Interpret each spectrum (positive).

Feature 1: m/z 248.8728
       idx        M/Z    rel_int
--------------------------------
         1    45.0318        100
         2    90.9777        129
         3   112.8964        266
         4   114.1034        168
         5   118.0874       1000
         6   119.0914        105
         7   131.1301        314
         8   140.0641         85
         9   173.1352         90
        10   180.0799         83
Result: Not annotated. Eluted at 15 s.

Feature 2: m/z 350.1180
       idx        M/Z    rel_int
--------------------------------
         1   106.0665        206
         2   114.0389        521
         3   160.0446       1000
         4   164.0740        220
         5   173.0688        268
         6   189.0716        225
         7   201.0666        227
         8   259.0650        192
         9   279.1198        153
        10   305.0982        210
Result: Ion formula probably C16H20N3O4S+. Eluted at 265 s.

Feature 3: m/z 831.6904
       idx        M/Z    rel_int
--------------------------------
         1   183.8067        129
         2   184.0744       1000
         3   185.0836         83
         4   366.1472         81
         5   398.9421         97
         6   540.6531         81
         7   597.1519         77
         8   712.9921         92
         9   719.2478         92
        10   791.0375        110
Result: Ion formula probably C47H96N2O7P+. A better scan would help confirm this. Estimated probability 0.72. Eluted at 414 s.

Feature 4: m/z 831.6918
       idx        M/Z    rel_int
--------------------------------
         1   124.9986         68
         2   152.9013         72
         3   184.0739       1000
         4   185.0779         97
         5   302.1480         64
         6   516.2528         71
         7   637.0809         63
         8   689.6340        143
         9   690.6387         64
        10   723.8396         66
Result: Ion formula probably C47H96N2O7P+. Estimated probability 0.74. Eluted at 435 s.
Peaks: 184.0739 = C5H15NO4P+

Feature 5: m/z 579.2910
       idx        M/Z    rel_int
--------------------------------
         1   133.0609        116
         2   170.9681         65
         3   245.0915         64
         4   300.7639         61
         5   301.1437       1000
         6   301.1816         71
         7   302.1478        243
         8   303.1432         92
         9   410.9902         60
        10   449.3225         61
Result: Ion formula probably C32H44NaO8+. A better scan would help confirm this. Estimated probability 0.69. Eluted at 439 s.
Peaks: 301.1816 = C19H25O3+

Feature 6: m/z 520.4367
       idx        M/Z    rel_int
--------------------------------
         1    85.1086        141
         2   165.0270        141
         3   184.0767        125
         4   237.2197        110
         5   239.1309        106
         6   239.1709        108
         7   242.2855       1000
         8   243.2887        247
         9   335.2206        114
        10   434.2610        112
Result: Ion formula probably C32H58NO4+. Estimated probability 0.53. Eluted at 442 s.
Peaks: 335.2206 = C20H31O4+; 242.2855 = C16H36N+; 237.2197 = C16H29O+; 184.0767 = C12H10NO+

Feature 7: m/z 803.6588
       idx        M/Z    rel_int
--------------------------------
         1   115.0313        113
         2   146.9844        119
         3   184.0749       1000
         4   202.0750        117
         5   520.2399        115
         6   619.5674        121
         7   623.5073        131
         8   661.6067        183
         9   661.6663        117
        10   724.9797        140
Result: Ion formula probably C45H92N2O7P+. A better scan would help confirm this. Estimated probability 0.90. Eluted at 451 s.
Peaks: 623.5073 = C33H72N2O6P+; 146.9844 = C4H4O4P+

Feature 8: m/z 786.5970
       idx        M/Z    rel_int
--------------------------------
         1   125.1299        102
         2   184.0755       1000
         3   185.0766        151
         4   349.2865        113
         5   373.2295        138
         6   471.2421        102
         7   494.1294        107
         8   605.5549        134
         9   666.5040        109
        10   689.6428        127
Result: Ion formula probably C44H85NO8P+. Estimated probability 0.74. Eluted at 461 s.
Peaks: 666.5040 = C35H73NO8P+; 184.0755 = C12H10NO+

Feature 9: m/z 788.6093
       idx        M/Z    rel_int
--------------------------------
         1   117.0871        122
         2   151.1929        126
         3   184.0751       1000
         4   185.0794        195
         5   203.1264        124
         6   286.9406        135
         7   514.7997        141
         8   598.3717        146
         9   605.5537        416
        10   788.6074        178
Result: C44H87NO8P+; most likely C44H86NO8P as [M+H]+. No structure assigned. Likely class: Glycerophospholipids. A better scan would help confirm this. Estimated probability 0.87. Eluted at 465 s.
Peaks: 788.6074 = precursor; 203.1264 = C10H19O4+; 184.0751 = C12H10NO+

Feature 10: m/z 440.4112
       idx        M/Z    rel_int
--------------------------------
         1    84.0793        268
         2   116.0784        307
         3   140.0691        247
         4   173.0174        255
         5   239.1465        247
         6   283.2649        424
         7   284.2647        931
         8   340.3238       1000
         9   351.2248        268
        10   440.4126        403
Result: Ion formula probably C27H54NO3+. A better scan would help confirm this. Some main peaks are unassigned, so the spectrum may be mixed. Eluted at 471 s.

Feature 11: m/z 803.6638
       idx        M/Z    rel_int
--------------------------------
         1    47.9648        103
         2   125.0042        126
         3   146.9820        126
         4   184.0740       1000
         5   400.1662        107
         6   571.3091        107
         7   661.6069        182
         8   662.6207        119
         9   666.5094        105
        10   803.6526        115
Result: C45H92N2O7P+; most likely C45H91N2O7P as [M+H]+. No structure assigned. Estimated probability 0.74. Eluted at 483 s.
Peaks: 662.6207 = C39H85NO4P+; 184.0740 = C5H15NO4P+

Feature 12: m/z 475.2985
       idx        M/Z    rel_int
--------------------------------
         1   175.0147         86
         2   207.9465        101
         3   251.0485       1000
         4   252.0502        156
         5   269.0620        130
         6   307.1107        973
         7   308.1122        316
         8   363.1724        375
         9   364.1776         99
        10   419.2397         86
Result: Ion formula probably C28H44O4P+. Eluted at 487 s.

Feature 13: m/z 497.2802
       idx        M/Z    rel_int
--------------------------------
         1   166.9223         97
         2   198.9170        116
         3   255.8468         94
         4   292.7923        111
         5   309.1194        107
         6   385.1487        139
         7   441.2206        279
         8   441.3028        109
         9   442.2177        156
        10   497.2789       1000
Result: Ion formula probably C28H43NaO4P+. Eluted at 493 s.

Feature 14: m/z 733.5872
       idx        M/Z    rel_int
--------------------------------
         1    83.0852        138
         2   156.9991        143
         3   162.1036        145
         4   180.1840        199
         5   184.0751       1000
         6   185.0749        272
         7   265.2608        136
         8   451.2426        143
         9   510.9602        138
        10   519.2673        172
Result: Ion formula probably C40H82N2O7P+. A better scan would help confirm this. Eluted at 497 s.

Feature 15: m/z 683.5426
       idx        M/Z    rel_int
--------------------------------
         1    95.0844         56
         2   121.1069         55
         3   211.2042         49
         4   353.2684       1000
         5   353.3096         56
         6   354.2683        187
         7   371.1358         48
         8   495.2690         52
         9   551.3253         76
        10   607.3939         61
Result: Ion formula C38H76NaO8+; adduct and structure open. A better scan would help confirm this. Estimated probability 0.96. Eluted at 506 s.
Peaks: 211.2042 = C14H27O+

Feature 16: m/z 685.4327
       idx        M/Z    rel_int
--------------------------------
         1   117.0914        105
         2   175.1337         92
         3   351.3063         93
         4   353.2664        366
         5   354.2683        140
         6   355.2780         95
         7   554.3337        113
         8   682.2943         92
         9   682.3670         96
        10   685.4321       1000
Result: Ion formula probably C42H63NaO4P+. This ion alone may not settle the call. Eluted at 509 s.

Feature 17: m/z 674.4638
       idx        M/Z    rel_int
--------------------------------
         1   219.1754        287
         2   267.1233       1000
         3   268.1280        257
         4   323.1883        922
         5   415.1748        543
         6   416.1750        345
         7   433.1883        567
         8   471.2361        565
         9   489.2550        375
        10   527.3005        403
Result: Ion formula probably C39H64NO8+. Eluted at 510 s.

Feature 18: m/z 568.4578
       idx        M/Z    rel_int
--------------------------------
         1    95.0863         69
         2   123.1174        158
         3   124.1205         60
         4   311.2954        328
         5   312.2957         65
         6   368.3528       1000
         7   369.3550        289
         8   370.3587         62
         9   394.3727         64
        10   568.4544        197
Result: C33H62NO6+; most likely C33H61NO6 as [M+H]+. No structure assigned. Estimated probability 0.84. Eluted at 512 s.
Peaks: 568.4544 = precursor; 368.3528 = C23H46NO2+; 311.2954 = C20H39O2+; 123.1174 = C9H15+; 95.0863 = C7H11+
Possible structures for C33H61NO6 [M+H]+ (probability): CCCCCCCCCCCCCCCCCC(=O)OCCN1C(C)(C)CC(OC(=O)CCC(=O)O)CC1(C)C (in silico): 22%; other: 78%

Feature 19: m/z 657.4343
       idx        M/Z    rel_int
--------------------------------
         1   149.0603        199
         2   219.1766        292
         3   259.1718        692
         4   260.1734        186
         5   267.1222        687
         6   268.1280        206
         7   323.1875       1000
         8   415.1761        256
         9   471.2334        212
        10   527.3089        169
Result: Ion formula probably C39H61O8+. A better scan would help confirm this. Estimated probability 0.72. Eluted at 512 s.
Peaks: 415.1761 = C23H27O7+; 323.1875 = C18H27O5+; 267.1222 = C14H19O5+; 149.0603 = C9H9O2+
Possible structures for C39H60O8 [M+H]+ (probability): CC(C)(C)c1cc(CCC(=O)OCC(CO)(CO)COC(=O)CCc2cc(C(C)(C)C)c(O)c(C(C)(C)C)c2)cc(C(C)(C)C)c1O: 24%; CC(C)(C)c1cc(CCC(=O)OCC(C)(COC(=O)CCc2cc(C(C)(C)C)c(O)c(C(C)(C)C)c2)C(O)O)cc(C(C)(C)C)c1O: 8%; other: 68%

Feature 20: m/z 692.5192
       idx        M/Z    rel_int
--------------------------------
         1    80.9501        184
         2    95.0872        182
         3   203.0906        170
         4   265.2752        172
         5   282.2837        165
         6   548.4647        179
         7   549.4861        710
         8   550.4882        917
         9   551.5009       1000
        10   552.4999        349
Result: Ion formula probably C37H75NO8P+. Estimated probability 0.52. Eluted at 513 s.
Peaks: 552.4999 = C34H66NO4+; 551.5009 = C35H67O4+; 549.4861 = C35H65O4+; 203.0906 = C9H15O5+

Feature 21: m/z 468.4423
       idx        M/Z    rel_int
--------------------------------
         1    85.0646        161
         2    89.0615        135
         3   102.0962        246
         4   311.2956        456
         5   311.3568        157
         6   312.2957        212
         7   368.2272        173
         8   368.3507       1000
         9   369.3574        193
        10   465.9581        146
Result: Ion formula probably C29H58NO3+. Eluted at 514 s.

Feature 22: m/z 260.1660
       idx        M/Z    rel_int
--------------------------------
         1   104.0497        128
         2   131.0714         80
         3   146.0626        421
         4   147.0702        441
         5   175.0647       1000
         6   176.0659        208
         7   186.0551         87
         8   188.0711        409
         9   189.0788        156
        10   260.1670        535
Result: Ion formula C16H22NO2+; adduct and structure open. A better scan would help confirm this. Some main peaks are unassigned, so the spectrum may be mixed. Eluted at 518 s.

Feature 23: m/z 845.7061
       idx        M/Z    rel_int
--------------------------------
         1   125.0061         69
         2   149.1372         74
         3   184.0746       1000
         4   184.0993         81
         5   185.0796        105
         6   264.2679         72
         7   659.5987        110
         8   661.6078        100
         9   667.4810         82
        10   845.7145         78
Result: Ion formula probably C48H98N2O7P+. A better scan would help confirm this. Estimated probability 0.76. Eluted at 525 s.
Peaks: 845.7145 = precursor; 264.2679 = C18H34N+

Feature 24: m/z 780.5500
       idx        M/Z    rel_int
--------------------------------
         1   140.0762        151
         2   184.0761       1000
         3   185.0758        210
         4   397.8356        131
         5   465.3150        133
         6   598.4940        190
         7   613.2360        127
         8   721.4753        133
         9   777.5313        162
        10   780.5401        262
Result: Likely the lipid PC 36:5 (C44H78NO8P, [M+H]+). Estimated probability 0.74. Eluted at 526 s.
Peaks: 721.4753 = C41H70O8P+ (C3H9N lost); 465.3150 = C27H46O4P+; 184.0761 = C12H10NO+

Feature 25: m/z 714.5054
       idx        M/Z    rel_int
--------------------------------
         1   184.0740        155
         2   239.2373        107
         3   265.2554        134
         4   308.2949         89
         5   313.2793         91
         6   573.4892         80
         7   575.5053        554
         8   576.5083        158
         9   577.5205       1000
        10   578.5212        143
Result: Ion formula probably C39H73NO8P+. Estimated probability 0.83. Eluted at 528 s.
Peaks: 577.5205 = C37H69O4+; 575.5053 = C37H67O4+; 573.4892 = C37H65O4+; 308.2949 = C20H38NO+; 239.2373 = C16H31O+; 184.0740 = C5H15NO4P+

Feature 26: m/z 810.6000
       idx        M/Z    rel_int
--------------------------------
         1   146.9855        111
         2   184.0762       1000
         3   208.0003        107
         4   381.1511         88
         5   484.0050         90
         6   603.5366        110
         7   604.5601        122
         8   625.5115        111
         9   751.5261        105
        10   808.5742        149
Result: Likely the lipid PC 38:4 (C46H84NO8P, [M+H]+). Estimated probability 0.74. Eluted at 538 s.
Peaks: 751.5261 = C43H76O8P+ (C3H9N lost); 625.5115 = C34H74O7P+; 603.5366 = C39H71O4+; 208.0003 = C5H7NO6P+; 184.0762 = C12H10NO+; 146.9855 = C4H4O4P+

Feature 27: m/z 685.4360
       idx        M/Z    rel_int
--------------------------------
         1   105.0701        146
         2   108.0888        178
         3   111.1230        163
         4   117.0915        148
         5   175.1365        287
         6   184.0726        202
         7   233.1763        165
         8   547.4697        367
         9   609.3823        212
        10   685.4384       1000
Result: By mass alone: 105.0701 C8H9+. Eluted at 541 s.

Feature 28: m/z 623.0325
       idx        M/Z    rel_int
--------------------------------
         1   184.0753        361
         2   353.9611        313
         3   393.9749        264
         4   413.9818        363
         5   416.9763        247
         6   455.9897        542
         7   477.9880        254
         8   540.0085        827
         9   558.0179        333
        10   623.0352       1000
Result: Unassigned. Eluted at 544 s.

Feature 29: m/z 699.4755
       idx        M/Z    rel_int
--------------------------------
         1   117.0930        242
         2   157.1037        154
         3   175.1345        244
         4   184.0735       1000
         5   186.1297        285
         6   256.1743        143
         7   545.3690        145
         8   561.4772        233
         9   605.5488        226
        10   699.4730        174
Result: Ion formula probably C37H68N2O8P+. Eluted at 547 s.
Peaks: 699.4730 = precursor; 545.3690 = C28H54N2O6P+; 184.0735 = C5H15NO4P+

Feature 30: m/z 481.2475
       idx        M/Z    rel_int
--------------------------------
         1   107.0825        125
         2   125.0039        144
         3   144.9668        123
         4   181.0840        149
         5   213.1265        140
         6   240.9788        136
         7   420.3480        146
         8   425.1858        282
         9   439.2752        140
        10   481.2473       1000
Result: Neutral losses: C4H8 to 425.1858. Eluted at 549 s.

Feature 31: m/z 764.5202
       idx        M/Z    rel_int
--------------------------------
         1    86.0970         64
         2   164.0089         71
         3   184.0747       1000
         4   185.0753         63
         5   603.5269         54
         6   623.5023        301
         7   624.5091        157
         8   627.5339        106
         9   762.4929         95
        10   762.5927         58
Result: Ion formula probably C43H75NO8P+. Estimated probability 0.81. Eluted at 549 s.
Peaks: 627.5339 = C41H71O4+; 624.5091 = C37H71NO4P+; 86.0970 = C5H12N+

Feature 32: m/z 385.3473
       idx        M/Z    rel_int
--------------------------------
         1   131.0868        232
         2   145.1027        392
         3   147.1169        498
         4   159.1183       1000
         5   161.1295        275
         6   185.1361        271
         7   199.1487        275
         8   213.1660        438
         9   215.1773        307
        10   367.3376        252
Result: Neutral losses: H2O to 367.3376. By mass alone: 147.1169 C11H15+, 131.0868 C10H11+. Eluted at 562 s.

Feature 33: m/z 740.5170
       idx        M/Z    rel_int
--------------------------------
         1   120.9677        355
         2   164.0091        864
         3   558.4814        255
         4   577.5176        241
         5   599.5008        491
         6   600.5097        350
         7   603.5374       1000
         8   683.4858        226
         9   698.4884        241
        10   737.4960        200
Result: Tentatively the lipid PE 34:1 (C39H76NO8P, [M+Na]+). A better scan would help confirm this. Estimated probability 0.62. Eluted at 566 s.
Peaks: 599.5008 = C37H68NaO4+; 164.0091 = C2H8NNaO4P+; 120.9677 = C2H2O4P+

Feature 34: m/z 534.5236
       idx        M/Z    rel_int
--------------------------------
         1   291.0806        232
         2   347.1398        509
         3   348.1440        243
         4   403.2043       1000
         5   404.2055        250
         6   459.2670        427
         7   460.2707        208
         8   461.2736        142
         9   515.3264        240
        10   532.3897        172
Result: Ion formula probably C35H68NO2+. A better scan would help confirm this. Some main peaks are unassigned, so the spectrum may be mixed. Eluted at 574 s.

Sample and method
Source given for the study: Homo sapiens
MS platform: maXis
Preparation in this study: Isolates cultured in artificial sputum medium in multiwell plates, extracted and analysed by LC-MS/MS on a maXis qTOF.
Medium: artificial sputum medium
Material: culture
Title: CF Strains ASM Media
Accession: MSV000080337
